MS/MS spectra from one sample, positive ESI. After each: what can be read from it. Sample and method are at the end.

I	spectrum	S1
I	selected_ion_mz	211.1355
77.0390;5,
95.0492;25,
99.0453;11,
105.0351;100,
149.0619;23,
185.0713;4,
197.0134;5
Ion C12H19O3+, likely [M+H]+ of C12H18O3; structure open. A better scan would help confirm this. RT = 2.6 min.
Assigned peaks: 77.0390: C6H5+; 95.0492: C6H7O+; 99.0453: C5H7O2+; 105.0351: C7H5O+
Chance of each structure for C12H18O3 [M+H]+: 2,2-diethoxyethoxybenzene, CCOC(COc1ccccc1)OCC (0.12); not listed (0.88)

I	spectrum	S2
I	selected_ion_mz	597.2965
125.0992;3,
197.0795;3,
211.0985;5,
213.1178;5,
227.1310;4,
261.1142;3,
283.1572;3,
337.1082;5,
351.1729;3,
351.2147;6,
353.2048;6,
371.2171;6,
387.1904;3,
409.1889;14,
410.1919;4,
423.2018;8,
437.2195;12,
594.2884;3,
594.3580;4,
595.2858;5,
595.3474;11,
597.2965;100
Tentative composition C28H46NaO12+. RT = 5.5 min.
Assigned peaks: 211.0985: C11H15O4+; 261.1142: C15H17O4+; 283.1572: C15H23O5+; 337.1082: C11H22NaO10+; 371.2171: C21H32NaO4+; 387.1904: C15H31O11+

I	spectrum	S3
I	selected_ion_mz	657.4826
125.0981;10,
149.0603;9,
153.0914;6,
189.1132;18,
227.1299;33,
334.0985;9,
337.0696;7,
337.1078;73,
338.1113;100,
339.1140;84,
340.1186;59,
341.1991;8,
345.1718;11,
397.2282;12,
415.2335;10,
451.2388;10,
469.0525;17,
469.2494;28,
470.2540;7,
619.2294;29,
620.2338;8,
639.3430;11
Tentative composition C33H69O12+. This spectrum alone may not be enough to confirm it. RT = 6.0 min

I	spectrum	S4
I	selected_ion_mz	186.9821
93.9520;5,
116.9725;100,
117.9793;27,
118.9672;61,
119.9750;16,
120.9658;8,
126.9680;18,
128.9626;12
Likely inorganic or metal-containing ion. RT = 11.9 min

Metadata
Sample origin: Homo sapiens
Mass spectrometer: maXis
Study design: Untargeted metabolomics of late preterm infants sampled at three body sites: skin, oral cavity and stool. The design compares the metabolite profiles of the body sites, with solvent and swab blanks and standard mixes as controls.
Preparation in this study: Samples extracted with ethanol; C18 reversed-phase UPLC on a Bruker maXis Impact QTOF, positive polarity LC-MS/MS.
Clinical group: healthy late preterm infant
Material: oral cavity swab
Method: C18 RP-UPLC maXis Impact positive mode
Tags: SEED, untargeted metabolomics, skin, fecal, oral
